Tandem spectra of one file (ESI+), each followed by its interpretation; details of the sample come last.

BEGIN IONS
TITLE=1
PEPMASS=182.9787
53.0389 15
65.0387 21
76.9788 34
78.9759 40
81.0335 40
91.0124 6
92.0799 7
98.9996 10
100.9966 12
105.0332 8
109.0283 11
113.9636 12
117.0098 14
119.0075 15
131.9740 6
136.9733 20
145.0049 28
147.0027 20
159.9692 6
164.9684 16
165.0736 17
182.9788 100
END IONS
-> Ion formula probably C6H7Cl2O2+. The selected precursor is its M+2 isotope peak. RT = 567 s

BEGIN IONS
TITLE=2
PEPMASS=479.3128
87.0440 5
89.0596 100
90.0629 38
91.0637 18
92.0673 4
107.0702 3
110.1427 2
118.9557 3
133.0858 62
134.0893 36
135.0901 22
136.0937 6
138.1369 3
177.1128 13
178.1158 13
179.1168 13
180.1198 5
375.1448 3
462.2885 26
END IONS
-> By mass alone: 133.0858 C6H13O3+, 89.0596 C4H9O2+, 87.0440 C4H7O2+. Possible markers: 133.0858 (polyethylene glycol unit), 89.0596 (polyethylene glycol unit). No confident formula. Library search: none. RT = 567 s

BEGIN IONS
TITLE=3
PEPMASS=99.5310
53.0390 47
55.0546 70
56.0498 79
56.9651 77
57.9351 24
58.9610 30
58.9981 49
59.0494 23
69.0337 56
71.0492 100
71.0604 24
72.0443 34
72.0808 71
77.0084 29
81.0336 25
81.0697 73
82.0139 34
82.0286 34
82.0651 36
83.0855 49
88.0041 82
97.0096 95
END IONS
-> No confident formula. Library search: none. RT = 580 s

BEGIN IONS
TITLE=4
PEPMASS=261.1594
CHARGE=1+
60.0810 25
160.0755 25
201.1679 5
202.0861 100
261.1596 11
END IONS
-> [M]+ of C15H21N2O2, probably COC(=O)C(Cc1c[nH]c2ccccc12)[N+](C)(C)C. Class: Carboxylic acids and derivatives. (p = 0.72). RT = 583 s.
Candidates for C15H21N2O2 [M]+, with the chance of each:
COC(=O)C(Cc1c[nH]c2ccccc12)[N+](C)(C)C: 0.72
something else: 0.28
Peaks:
261.1596 precursor
202.0861 C12H12NO2+ (*C(Cc1c[nH]c2ccccc12)C(=O)OC)
160.0755 C10H10NO+
60.0810 C3H10N+ protonated trimethylamine

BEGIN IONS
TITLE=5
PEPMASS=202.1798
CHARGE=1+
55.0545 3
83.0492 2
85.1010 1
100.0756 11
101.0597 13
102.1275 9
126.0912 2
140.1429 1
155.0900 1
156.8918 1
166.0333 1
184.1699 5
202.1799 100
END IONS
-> [M+H]+ of C11H23NO2; best candidate, uncertain: 5-(hexylamino)pentanoic acid, CCCCCCNCCCCC(=O)O. Class: Fatty Acyls. (p = 0.70). RT = 591 s.
Candidates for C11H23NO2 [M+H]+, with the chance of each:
5-(hexylamino)pentanoic acid, CCCCCCNCCCCC(=O)O: 0.70
something else: 0.30
Peaks:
202.1799 precursor
184.1699 C11H22NO+ (H2O lost)
140.1429 C9H18N+ (C2H6O2 lost)
102.1275 C6H16N+
101.0597 C5H9O2+
100.0756 C5H10NO+
85.1010 C6H13+
83.0492 C5H7O+
55.0545 C4H7+

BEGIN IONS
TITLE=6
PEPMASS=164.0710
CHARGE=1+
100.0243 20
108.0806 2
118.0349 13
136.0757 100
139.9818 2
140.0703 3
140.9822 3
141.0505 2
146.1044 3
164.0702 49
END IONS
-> Ion formula probably C9H10NO2+. A better scan would help confirm this. (p = 0.80). RT = 600 s.
Peaks:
164.0702 precursor
136.0757 C8H10NO+ (CO lost)

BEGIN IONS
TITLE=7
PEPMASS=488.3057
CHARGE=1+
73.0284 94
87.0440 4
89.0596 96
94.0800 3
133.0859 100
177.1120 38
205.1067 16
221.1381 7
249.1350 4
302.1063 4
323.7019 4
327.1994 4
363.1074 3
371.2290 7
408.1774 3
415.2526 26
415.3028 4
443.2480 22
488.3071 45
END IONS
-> Ion C21H46NO11+, likely [M+NH4]+ of C21H42O11; structure open. (p = 0.71). RT = 605 s.
Candidates, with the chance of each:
CCOC(=O)CCOCCOCCOCCOCCOCCOCCOCCOCCO as [M+NH4]+: 0.27
OCCOCCOCCOCCOCCOCCOCCOCCOCCOCC1CO1 as [M+NH4]+: 0.07
NCOCCOCCOCCOCCOCCOCCOCCOCCOCCOCCO as [M+H]+: 0.03
O=CCCOCCOCCOCCOCCOCCOCCOCCOCCOCCO as [M+NH4]+ (in silico): 0.03
something else: 0.60
Peaks:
488.3071 precursor
443.2480 C19H39O11+ (C2H7N lost)
415.2526 C18H39O10+ (C3H7NO lost)
221.1381 C10H21O5+
205.1067 C9H17O5+
177.1120 C8H17O4+
133.0859 C6H13O3+
89.0596 C4H9O2+
87.0440 C4H7O2+
73.0284 C3H5O2+

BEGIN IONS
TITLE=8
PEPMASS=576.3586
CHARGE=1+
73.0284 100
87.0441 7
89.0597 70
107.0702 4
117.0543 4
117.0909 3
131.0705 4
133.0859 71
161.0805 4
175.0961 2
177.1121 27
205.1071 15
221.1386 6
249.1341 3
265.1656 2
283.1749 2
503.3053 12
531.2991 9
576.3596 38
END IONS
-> Ion formula probably C25H54NO13+. (p = 0.73). RT = 627 s.
Candidates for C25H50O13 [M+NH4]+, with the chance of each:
CCOC(=O)CCOCCOCCOCCOCCOCCOCCOCCOCCOCCOCCO: 0.24
OCCOCCOCCOCCOCCOCCOCCOCCOCCOCCOCCOCC1CO1: 0.17
something else: 0.59
Peaks:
576.3596 precursor
531.2991 C23H47O13+ (C2H7N lost)
503.3053 C22H47O12+ (C3H7NO lost)
221.1386 C10H21O5+
205.1071 C9H17O5+
177.1121 C8H17O4+
161.0805 C7H13O4+
133.0859 C6H13O3+
131.0705 C6H11O3+
89.0597 C4H9O2+
87.0441 C4H7O2+
73.0284 C3H5O2+

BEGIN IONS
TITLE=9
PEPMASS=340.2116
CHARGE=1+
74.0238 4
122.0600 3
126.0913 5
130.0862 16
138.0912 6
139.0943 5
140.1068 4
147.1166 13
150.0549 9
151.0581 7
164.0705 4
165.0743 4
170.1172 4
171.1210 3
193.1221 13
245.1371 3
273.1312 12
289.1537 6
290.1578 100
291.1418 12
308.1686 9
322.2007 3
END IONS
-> Ion C18H30NO5+, likely [M+H]+ of C18H29NO5; structure open. Much of the strong signal is not assigned to this ion. RT = 632 s

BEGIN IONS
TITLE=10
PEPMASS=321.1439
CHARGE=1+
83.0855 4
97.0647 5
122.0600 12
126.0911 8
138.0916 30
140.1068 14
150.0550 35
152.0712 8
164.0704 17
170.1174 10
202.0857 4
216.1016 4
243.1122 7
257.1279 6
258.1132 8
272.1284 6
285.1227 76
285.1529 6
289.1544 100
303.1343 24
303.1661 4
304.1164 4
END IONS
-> Ion C16H21N2O5+, likely [M+H]+ of C16H20N2O5; structure open. (p = 0.74). RT = 635 s.
Peaks:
303.1343 C16H19N2O4+ (H2O lost)
285.1227 C16H17N2O3+ (2 H2O lost)
258.1132 C15H16NO3+ (CH5NO2 lost)
257.1279 C15H17N2O2+ (CH2O2 + H2O lost)
243.1122 C14H15N2O2+ (C2H6O3 lost)
216.1016 C13H14NO2+
202.0857 C12H12NO2+
170.1174 C9H16NO2+
164.0704 C9H10NO2+
152.0712 C8H10NO2+
150.0550 C8H8NO2+
140.1068 C8H14NO+
138.0916 C8H12NO+
126.0911 C7H12NO+
122.0600 C7H8NO+
97.0647 C6H9O+
83.0855 C6H11+

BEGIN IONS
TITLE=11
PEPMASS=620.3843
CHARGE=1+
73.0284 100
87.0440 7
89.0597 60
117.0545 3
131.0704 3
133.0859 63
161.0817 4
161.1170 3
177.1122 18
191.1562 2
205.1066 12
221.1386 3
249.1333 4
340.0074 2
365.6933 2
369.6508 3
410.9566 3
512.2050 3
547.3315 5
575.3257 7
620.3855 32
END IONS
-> Ion C27H58NO14+, likely [M+NH4]+ of C27H54O14; structure open. (p = 0.86). RT = 636 s.
Candidates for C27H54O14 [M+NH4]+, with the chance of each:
CCOC(=O)CCOCCOCCOCCOCCOCCOCCOCCOCCOCCOCCOCCO: 0.33
OCCOCCOCCOCCOCCOCCOCCOCCOCCOCCOCCOCCOCC1CO1: 0.16
something else: 0.51
Peaks:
620.3855 precursor
575.3257 C25H51O14+ (C2H7N lost)
547.3315 C24H51O13+ (C3H7NO lost)
249.1333 C11H21O6+
205.1066 C9H17O5+
177.1122 C8H17O4+
161.0817 C7H13O4+
133.0859 C6H13O3+
89.0597 C4H9O2+
87.0440 C4H7O2+
73.0284 C3H5O2+

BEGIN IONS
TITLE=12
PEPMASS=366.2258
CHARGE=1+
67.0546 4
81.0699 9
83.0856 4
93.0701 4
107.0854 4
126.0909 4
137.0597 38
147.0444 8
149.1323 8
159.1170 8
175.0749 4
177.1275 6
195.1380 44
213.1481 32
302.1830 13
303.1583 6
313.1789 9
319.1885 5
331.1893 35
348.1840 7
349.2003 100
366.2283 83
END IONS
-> Ion formula probably C20H32NO5+. (p = 0.66). RT = 642 s.
Peaks:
366.2283 precursor
349.2003 C20H29O5+ (NH3 lost)
331.1893 C20H27O4+ (H2O + NH3 lost)
313.1789 C20H25O3+ (2 H2O + NH3 lost)
303.1583 C18H23O4+ (C2H9NO lost)
213.1481 C12H21O3+
195.1380 C12H19O2+
177.1275 C12H17O+
175.0749 C11H11O2+
159.1170 C12H15+
149.1323 C11H17+
147.0444 C9H7O2+
137.0597 C8H9O2+
107.0854 C8H11+
93.0701 C7H9+
81.0699 C6H9+
67.0546 C5H7+

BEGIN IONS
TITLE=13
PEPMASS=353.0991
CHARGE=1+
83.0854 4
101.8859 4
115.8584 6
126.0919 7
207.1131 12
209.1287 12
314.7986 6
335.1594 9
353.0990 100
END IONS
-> Ion formula probably C18H18NaO6+. Another ion of the same compound would help confirm this. RT = 651 s

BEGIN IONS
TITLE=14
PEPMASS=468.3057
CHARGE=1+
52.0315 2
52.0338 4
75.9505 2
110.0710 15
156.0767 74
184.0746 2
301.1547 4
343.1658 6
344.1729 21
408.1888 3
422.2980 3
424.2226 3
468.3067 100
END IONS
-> Ion C24H42N3O6+, likely [M+H]+ of C24H41N3O6; structure open. Class: Carboxylic acids and derivatives. A better scan would help confirm this. (p = 0.83). RT = 652 s.
Peaks:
468.3067 precursor
156.0767 C6H10N3O2+
110.0710 C5H8N3+

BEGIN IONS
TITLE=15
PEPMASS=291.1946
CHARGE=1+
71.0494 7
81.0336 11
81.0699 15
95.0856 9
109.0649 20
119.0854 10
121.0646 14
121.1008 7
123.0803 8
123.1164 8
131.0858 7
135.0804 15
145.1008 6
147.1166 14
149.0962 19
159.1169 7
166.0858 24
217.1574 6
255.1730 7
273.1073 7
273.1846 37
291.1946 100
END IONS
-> Mass differences fit H2O to 273.1846, 2 H2O to 255.1730. By mass alone: 159.1169 C12H15+, 149.0962 C10H13O+, 147.1166 C11H15+, 145.1008 C11H13+, 135.0804 C9H11O+, 131.0858 C10H11+, 123.1164 C9H15+, 123.0803 C8H11O+, 121.1008 C9H13+, 121.0646 C8H9O+, 119.0854 C9H11+, 109.0649 C7H9O+, 95.0856 C7H11+, 81.0699 C6H9+, 81.0336 C5H5O+, 71.0494 C4H7O+. No confident formula. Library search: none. RT = 661 s

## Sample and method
Sample origin: Homo sapiens
Extract: lyophilized
Material: stool
Treatment: vegan diet
Method: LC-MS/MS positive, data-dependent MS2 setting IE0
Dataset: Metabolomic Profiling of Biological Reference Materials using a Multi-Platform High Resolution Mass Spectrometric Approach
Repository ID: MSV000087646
